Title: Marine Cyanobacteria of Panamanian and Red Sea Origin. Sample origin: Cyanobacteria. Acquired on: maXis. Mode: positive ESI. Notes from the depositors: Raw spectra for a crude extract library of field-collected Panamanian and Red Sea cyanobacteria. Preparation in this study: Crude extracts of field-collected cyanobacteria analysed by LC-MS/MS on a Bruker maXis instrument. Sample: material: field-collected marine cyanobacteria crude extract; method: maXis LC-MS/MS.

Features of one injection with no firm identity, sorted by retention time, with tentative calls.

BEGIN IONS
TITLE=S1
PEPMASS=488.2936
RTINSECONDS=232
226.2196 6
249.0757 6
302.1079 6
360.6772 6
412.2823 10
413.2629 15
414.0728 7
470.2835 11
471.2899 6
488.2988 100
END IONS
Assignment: Composition C26H43NNaO6+; not identified further. A better scan would help confirm this.

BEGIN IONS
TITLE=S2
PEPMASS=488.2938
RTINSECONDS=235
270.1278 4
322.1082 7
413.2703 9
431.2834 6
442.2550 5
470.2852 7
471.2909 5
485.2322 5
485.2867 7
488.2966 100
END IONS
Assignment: [M+Na]+ of C26H43NO6; a weak lead is glycocholic acid, CC(CCC(=O)NCC(=O)O)C1CCC2C3C(O)CC4CC(O)CCC4(C)C3CC(O)C12C or something close to it.
Peaks:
431.2834 C26H39O5+ loss of H4NNaO
442.2550 C24H37NNaO5+ loss of C2H6O
470.2852 C26H41NNaO5+ loss of H2O
488.2966 C26H43NNaO6+ (precursor)

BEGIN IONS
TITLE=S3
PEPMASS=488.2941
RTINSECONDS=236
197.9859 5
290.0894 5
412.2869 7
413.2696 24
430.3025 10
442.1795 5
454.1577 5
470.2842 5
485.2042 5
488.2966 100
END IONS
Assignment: Tentative composition C26H43NNaO6+. A better scan would help confirm this.
Peaks:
470.2842 C26H41NNaO5+ loss of H2O
488.2966 C26H43NNaO6+ (precursor)

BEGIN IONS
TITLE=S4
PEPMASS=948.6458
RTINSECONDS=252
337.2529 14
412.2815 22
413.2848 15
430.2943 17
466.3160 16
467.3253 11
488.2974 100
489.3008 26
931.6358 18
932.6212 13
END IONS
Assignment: Tentative composition C52H90N3O12+. This ion alone may not settle the call.
Peaks:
337.2529 C24H33O+
931.6358 C52H87N2O12+ loss of NH3
932.6212 C51H86N3O12+ loss of CH4

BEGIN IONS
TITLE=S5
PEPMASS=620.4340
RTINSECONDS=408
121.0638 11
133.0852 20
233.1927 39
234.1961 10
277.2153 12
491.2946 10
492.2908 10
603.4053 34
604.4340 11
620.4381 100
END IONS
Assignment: Tentatively Igepal CA, CC(C)(C)CC(C)(C)c1ccc(OCCOCCOCCOCCOCCOCCOCCOCCOCCO)cc1 (C32H58O10, [M+NH4]+). Likely class: Benzene and substituted derivatives. A better scan would help confirm this.
Peaks:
121.0638 C8H9O+
133.0852 C6H13O3+
233.1927 C16H25O+
277.2153 C18H29O2+
603.4053 C32H59O10+ loss of NH3
620.4381 C32H62NO10+ (precursor)
Structure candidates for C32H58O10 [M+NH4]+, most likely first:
Igepal CA, CC(C)(C)CC(C)(C)c1ccc(OCCOCCOCCOCCOCCOCCOCCOCCOCCO)cc1 0.54
CCCCCCCCc1ccc(OCCOCCOCCOCCOCCOCCOCCOCCOCCO)cc1 0.12
none of these 0.34

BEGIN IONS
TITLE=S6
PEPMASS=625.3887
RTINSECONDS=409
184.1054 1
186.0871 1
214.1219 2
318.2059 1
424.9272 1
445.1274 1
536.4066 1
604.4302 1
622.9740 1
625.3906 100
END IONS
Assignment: Tentatively Igepal CA, CC(C)(C)CC(C)(C)c1ccc(OCCOCCOCCOCCOCCOCCOCCOCCOCCO)cc1 (C32H58O10, [M+Na]+). This ion alone may not settle the call.

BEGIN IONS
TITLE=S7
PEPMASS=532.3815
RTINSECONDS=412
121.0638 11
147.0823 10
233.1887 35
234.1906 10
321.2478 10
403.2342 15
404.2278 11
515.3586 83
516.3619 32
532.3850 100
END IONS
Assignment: [M+NH4]+ of C28H50O8, probably CC(C)(C)CC(C)(C)c1ccc(OCCOCCOCCOCCOCCOCCOCCO)cc1.
Peaks:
121.0638 C8H9O+
147.0823 C10H11O+
233.1887 C16H25O+ from *CCOc1ccc(C(C)(C)CC(C)(C)C)cc1
403.2342 C20H35O8+ from *c1ccc(OCCOCCOCCOCCOCCOCCOCCO)cc1
404.2278 C19H34NO8+
515.3586 C28H51O8+ loss of NH3
532.3850 C28H54NO8+ (precursor)
Structure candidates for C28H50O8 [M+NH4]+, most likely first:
CC(C)(C)CC(C)(C)c1ccc(OCCOCCOCCOCCOCCOCCOCCO)cc1 0.74
CCCCCC(C)(C)c1ccc(OCCOCCOCCOCCOCCOCCOCCO)cc1 0.04
none of these 0.22

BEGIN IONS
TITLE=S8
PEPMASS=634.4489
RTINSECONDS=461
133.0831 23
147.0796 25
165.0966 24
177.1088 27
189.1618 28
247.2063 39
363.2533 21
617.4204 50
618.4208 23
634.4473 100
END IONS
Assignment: Tentative composition C33H64NO10+.
Peaks:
147.0796 C10H11O+
189.1618 C14H21+
247.2063 C17H27O+
617.4204 C33H61O10+ loss of NH3
634.4473 C33H64NO10+ (precursor)

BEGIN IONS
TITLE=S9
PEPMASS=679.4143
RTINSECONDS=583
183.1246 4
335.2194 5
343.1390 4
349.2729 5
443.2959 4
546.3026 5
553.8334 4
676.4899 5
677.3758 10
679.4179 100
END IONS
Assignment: Composition C39H60NaO8+; not identified further. This ion alone may not settle the call.

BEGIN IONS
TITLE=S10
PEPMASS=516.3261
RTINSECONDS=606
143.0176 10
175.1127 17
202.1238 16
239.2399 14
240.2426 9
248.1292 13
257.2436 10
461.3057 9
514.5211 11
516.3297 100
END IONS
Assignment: Tentative composition C28H47NNaO6+. A better scan would help confirm this.
Peaks:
175.1127 C12H15O+
202.1238 C13H16NO+
248.1292 C14H18NO3+
516.3297 C28H47NNaO6+ (precursor)

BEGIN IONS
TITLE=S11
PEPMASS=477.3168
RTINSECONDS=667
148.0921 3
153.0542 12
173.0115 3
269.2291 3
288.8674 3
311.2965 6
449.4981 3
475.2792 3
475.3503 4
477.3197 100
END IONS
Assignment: Tentative composition C26H46NaO6+. A better scan would help confirm this.

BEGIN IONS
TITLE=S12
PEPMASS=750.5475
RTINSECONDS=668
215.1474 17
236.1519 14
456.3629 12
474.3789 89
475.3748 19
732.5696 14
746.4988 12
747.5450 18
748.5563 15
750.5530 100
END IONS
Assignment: A weak lead: HexCer 35:2;O3, C41H77NO9, [M+Na]+. This ion alone may not settle the call.
Peaks:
236.1519 C10H22NO5+
456.3629 C24H51NNaO5+
474.3789 C26H52NO6+
750.5530 C41H77NNaO9+ (precursor)

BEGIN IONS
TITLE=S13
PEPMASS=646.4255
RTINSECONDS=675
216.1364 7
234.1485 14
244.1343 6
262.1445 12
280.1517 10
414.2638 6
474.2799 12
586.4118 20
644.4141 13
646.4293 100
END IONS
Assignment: Tentative composition C35H61NNaO8+. A better scan would help confirm this.
Peaks:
244.1343 C15H18NO2+
414.2638 C23H37NNaO4+
474.2799 C25H41NNaO6+
646.4293 C35H61NNaO8+ (precursor)

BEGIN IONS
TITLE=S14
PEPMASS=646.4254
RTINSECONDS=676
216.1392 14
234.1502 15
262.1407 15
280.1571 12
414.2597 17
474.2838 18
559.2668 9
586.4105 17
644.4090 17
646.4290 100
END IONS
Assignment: Tentative composition C35H61NNaO8+. A better scan would help confirm this.
Peaks:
216.1392 C14H18NO+
234.1502 C14H20NO2+
262.1407 C13H21NNaO3+
280.1571 C15H22NO4+
414.2597 C23H37NNaO4+
474.2838 C25H41NNaO6+
646.4290 C35H61NNaO8+ (precursor)

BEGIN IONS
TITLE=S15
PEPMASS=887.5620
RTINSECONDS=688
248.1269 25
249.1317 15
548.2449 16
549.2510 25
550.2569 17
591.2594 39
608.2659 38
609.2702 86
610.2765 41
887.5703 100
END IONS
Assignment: Tentative composition C55H75N4O6+. Likely class: Tetrapyrroles and derivatives. A better scan would help confirm this.
Peaks:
249.1317 C11H21O6+
548.2449 C35H34NO5+
549.2510 C33H33N4O4+
550.2569 C35H36NO5+
591.2594 C35H35N4O5+
609.2702 C35H37N4O6+
887.5703 C55H75N4O6+ (precursor)

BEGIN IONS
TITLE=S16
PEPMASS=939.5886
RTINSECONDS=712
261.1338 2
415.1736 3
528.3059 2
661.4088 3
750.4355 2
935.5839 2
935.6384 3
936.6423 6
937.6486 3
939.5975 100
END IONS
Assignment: Tentative composition C56H84NaO10+. A better scan would help confirm this.
Structure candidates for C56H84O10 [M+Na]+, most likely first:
CC(C)(C)c1cc(CCC(=O)OCC(CO)(COC(=O)CCc2cc(C(C)(C)C)c(O)c(C(C)(C)C)c2)COC(=O)CCc2cc(C(C)(C)C)c(O)c(C(C)(C)C)c2)cc(C(C)(C)C)c1O 0.27
COCC(COC(=O)CCc1cc(C(C)C)c(O)c(C(C)(C)C)c1)(COC(=O)CCc1cc(C(C)(C)C)c(O)c(C(C)(C)C)c1)COC(=O)CCc1cc(C(C)(C)C)c(O)c(C(C)(C)C)c1 0.05
none of these 0.68

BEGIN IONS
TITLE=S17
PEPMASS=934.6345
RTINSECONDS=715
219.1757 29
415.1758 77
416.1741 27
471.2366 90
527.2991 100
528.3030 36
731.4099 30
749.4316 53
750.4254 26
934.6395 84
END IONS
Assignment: Tentative composition C56H88NO10+. This ion alone may not settle the call.
Peaks:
219.1757 C15H23O+
415.1758 C23H27O7+
416.1741 C22H26NO7+
527.2991 C31H43O7+
749.4316 C44H61O10+
750.4254 C43H60NO10+
934.6395 C56H88NO10+ (precursor)

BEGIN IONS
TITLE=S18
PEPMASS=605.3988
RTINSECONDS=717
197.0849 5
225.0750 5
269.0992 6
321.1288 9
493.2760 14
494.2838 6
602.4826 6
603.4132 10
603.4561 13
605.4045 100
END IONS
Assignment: C33H58NaO8+; most likely C33H58O8 as [M+Na]+. No structure assigned. A better scan would help confirm this.
Peaks:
493.2760 C25H42NaO8+
605.4045 C33H58NaO8+ (precursor)

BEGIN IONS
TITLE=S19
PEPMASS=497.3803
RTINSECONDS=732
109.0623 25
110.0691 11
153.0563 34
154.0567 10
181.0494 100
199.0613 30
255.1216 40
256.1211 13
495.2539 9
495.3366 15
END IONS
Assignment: C29H53O6+; most likely C29H52O6 as [M+H]+. No structure assigned.
Peaks:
153.0563 C8H9O3+
181.0494 C9H9O4+
199.0613 C9H11O5+
255.1216 C13H19O5+

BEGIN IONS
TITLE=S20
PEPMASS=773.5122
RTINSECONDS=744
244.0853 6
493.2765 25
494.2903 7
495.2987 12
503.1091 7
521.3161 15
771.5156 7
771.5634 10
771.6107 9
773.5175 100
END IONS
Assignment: Likely siloxane background ion. A better scan would help confirm this.

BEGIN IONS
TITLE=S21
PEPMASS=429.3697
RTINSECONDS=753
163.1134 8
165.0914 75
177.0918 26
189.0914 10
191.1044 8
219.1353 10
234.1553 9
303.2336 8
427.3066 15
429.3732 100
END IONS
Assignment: C29H49O2+; most likely C29H48O2 as [M+H]+. No structure assigned.
Peaks:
163.1134 C11H15O+
165.0914 C10H13O2+
177.0918 C11H13O2+
189.0914 C12H13O2+
303.2336 C20H31O2+
429.3732 C29H49O2+ (precursor)
Structure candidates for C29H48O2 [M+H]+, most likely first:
Cc1c(C)c2c(c(C)c1O)CCC(C)(C=CCC(C)CCCC(C)CCCC(C)C)O2 0.25
Cc1c(C)c2c(c(C)c1O)CCC(C)(CCCC(C)CCCC(C)CCC1CC1C)O2 0.04
C=C(C)C(CCC(C)CCCC(C)C)CCC1(C)CCc2c(C)c(O)c(C)c(C)c2O1 0.03
none of these 0.68

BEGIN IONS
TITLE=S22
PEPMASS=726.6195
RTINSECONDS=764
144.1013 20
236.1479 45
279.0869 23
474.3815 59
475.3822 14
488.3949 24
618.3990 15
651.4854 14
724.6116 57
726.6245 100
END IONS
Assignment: Tentative composition C43H84NO7+.

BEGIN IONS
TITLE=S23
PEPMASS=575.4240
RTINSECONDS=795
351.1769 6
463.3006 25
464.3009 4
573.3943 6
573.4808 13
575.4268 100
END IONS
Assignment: C33H60NaO6+; most likely C33H60O6 as [M+Na]+. No structure assigned. A better scan would help confirm this.
Peaks:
351.1769 C17H28NaO6+
463.3006 C25H44NaO6+
575.4268 C33H60NaO6+ (precursor)
Structure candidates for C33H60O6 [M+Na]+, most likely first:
tris(2-ethylhexyl) cyclohexane-1,2,4-tricarboxylate, CCCCC(CC)COC(=O)C1CCC(C(=O)OCC(CC)CCCC)C(C(=O)OCC(CC)CCCC)C1 0.19
tris(2-ethylhexyl) cyclohexane-1,3,5-tricarboxylate, CCCCC(CC)COC(=O)C1CC(C(=O)OCC(CC)CCCC)CC(C(=O)OCC(CC)CCCC)C1 0.06
none of these 0.75

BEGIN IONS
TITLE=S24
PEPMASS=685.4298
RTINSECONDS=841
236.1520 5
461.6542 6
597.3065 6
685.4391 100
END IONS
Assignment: Composition C42H63NaO4P+; not identified further. This ion alone may not settle the call.
